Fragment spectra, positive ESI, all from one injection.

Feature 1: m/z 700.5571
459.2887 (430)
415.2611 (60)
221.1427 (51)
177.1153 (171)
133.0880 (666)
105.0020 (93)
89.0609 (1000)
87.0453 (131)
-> Tentative composition C36H78NO11+. It comes off at 680 s.

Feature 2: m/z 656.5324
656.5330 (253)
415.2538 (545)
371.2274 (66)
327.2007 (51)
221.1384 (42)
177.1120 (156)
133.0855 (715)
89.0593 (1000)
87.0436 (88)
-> Ion C34H74NO10+, likely [M+NH4]+ of C34H70O10; structure open. It comes off at 680 s.
Assigned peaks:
  87.0436 = C4H7O2+
  327.2007 = C14H31O8+
  371.2274 = C16H35O9+
  415.2538 = C18H39O10+
  656.5330 = C34H74NO10+ (precursor)
Structure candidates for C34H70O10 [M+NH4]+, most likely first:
  CCCCCCCCCCCCCCCCOCCOCCOCCOCCOCCOCCOCCOCCOCCO: 0.42
  not listed: 0.58

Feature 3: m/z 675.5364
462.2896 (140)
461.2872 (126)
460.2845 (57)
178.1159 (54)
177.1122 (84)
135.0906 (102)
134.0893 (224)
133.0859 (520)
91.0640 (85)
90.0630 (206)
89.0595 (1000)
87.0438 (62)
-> Tentative composition C33H75N2O11+. This ion alone may not settle the call. It comes off at 680 s.
Assigned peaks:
  87.0438 = C4H7O2+
  89.0595 = C4H9O2+
  133.0859 = C6H13O3+
  177.1122 = C8H17O4+

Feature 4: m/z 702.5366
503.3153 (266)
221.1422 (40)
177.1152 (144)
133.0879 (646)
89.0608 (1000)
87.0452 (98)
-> Tentative composition C35H76NO12+. It comes off at 681 s.

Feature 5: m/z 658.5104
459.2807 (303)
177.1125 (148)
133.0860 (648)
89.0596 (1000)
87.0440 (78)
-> Ion C33H72NO11+, likely [M+NH4]+ of C33H68O11; structure open. It comes off at 681 s.
Assigned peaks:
  87.0440 = C4H7O2+
  89.0596 = C4H9O2+
  133.0860 = C6H13O3+
  177.1125 = C8H17O4+
  459.2807 = C20H43O11+
Structure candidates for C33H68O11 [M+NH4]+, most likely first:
  C13-Alcohol-10-ethoxylate, CCCCCCCCCCCCCOCCOCCOCCOCCOCCOCCOCCOCCOCCOCCO: 0.23
  CCCCCCCCCCCC(C)OCCOCCOCCOCCOCCOCCOCCOCCOCCOCCO: 0.20
  CC(C)CCCCCCCCCCOCCOCCOCCOCCOCCOCCOCCOCCOCCOCCO: 0.05
  not listed: 0.52

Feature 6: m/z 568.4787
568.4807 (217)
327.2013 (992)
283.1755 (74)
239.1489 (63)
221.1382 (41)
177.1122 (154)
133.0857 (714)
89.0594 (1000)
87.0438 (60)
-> Tentatively CCCCCCCCCCCCCCCCOCCOCCOCCOCCOCCOCCOCCO or a related isomer (C30H62O8, [M+NH4]+). It comes off at 681 s.
Assigned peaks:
  87.0438 = C4H7O2+
  239.1489 = C10H23O6+
  283.1755 = C12H27O7+
  327.2013 = C14H31O8+
  568.4807 = C30H66NO8+ (precursor)
Structure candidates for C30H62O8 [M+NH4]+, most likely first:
  CCCCCCCCCCCCCCCCOCCOCCOCCOCCOCCOCCOCCO: 0.66
  not listed: 0.34

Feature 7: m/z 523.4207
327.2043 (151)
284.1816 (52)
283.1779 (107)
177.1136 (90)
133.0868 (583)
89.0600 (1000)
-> Ion C28H59O8+, likely [M+H]+ of C28H58O8; structure open. This scan alone may not settle the call. It comes off at 683 s.
Structure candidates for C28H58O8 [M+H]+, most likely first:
  CCCCCCCCCCCCCCOCCOCCOCCOCCOCCOCCOCCO: 0.43
  not listed: 0.57

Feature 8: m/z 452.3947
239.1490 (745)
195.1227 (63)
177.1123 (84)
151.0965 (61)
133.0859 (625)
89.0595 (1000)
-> [M+NH4]+ of C24H50O6; probably CCCCCCCCCCCCCCOCCOCCOCCOCCOCCO or a near isomer. It comes off at 683 s.
Assigned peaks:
  151.0965 = C6H15O4+
  195.1227 = C8H19O5+
  239.1490 = C10H23O6+
Structure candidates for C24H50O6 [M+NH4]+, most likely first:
  CCCCCCCCCCCCCCOCCOCCOCCOCCOCCO: 0.75
  not listed: 0.25

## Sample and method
Species: Amycolatopsis japonicum
Instrument: Orbitrap ID-X
Preparation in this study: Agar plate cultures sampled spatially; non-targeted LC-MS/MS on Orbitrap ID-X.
Run details: setting: agar plate
Project: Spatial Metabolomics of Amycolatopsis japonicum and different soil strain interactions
